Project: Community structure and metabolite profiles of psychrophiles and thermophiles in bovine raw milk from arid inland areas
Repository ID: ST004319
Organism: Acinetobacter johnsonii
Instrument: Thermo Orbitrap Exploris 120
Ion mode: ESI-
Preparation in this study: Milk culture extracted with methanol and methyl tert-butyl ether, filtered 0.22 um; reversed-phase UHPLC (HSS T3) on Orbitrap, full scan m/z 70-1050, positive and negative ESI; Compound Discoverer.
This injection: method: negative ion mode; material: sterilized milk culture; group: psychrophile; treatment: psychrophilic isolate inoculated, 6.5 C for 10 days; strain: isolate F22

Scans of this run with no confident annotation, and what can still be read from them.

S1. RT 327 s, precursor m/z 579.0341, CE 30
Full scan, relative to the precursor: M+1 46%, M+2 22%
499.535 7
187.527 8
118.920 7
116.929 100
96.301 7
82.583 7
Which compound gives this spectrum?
Likely inorganic or metal-containing ion. This scan alone may not settle the call. Confidence 0.78.

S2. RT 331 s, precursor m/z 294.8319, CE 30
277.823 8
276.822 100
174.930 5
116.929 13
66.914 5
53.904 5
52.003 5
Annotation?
Likely inorganic or metal-containing ion. Confidence 0.80.

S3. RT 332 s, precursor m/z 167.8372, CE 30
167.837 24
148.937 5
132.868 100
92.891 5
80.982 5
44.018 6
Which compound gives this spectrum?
Likely inorganic or metal-containing ion. Confidence 0.65.

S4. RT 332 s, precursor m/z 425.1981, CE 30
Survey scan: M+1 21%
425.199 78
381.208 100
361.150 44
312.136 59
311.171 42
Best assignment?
Composition C25H29O6-; not identified further. This scan alone may not settle the call.

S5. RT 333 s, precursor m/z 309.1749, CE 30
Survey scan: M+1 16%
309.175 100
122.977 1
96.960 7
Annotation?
[M-H]- of C14H30O5S; probably C12-ae1s (tentative), CCCCCCCCCCCCOCCOS(=O)(=O)O or a near isomer. Class: Organic sulfuric acids and derivatives. Confidence 0.81.
Ranked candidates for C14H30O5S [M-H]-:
  C12-ae1s (tentative), CCCCCCCCCCCCOCCOS(=O)(=O)O 0.81
  something else 0.19
Peaks:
  96.960 = HO4S-
  122.977 = C2H3O4S-
  309.175 = C14H29O5S- precursor

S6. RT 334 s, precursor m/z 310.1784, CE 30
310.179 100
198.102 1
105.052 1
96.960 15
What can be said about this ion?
[M-H]- of C14H30O5S; probably C12-ae1s (tentative), CCCCCCCCCCCCOCCOS(=O)(=O)O or a near isomer. Class: Organic sulfuric acids and derivatives. The selected precursor is its M+1 isotope peak. Confidence 0.73.

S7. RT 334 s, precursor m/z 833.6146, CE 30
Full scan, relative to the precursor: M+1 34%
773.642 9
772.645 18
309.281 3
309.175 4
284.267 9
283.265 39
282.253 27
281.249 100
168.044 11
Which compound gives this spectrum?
[M+HCOO]- of PC 36:1, C44H86NO8P. The selected precursor is its M+1 isotope peak. Confidence 0.90.

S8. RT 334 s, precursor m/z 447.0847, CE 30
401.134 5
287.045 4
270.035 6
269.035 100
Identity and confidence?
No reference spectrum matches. Tentative formulas, best first: C23H15N2O8- 0.51. Top candidate: [M-H]- of C23H16N2O8. The spectrum may be mixed.

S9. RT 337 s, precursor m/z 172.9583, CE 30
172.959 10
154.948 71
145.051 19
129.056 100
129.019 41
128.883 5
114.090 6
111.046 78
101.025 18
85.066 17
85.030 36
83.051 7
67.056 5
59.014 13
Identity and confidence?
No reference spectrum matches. No formula scored well. Losses from the precursor: H2O to 154.948. The spectrum may be mixed.

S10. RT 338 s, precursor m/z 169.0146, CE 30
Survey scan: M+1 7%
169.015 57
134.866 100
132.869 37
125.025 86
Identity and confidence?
Tentatively Gallic acid, O=C(O)c1cc(O)c(O)c(O)c1 (C7H6O5, [M-H]-).

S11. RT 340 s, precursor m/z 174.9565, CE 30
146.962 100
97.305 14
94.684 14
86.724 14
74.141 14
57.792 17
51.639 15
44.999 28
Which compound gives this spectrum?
Ion CH5O6P2-, likely [M-H]- of CH6O6P2; structure open. Class: Organic phosphonic acids and derivatives. This scan alone may not settle the call. Confidence 0.75.
Ranked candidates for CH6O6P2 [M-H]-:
  Medronic acid, O=P(O)(O)CP(=O)(O)O 0.39
  something else 0.61
Peaks:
  44.999 = CHO2-
  146.962 = H5O5P2- loss of CO

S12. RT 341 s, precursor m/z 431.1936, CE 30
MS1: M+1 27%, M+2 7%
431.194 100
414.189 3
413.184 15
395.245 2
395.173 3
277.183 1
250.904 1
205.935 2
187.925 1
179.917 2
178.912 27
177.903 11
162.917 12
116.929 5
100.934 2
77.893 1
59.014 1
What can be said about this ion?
Tentative composition C20H31O10-. This scan alone may not settle the call.

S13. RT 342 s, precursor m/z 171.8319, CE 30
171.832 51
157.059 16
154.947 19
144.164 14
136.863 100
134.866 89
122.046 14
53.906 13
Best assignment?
Likely inorganic or metal-containing ion. This scan alone may not settle the call. Confidence 0.78.

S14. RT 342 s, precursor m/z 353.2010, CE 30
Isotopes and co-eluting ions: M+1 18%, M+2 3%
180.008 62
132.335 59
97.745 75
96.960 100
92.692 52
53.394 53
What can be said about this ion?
Tentative composition C16H33O6S-. This scan alone may not settle the call. Some main peaks are unassigned, so the spectrum may be mixed.

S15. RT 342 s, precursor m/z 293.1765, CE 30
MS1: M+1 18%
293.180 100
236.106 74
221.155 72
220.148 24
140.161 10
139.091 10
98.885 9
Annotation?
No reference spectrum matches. Tentative formulas, best first: C17H25O4- 0.88.

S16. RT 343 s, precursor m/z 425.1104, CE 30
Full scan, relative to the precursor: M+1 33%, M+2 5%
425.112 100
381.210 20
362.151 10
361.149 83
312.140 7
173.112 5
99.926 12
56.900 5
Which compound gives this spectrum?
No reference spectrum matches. Tentative formulas, best first: C23H22ClN2O2S- 0.49.
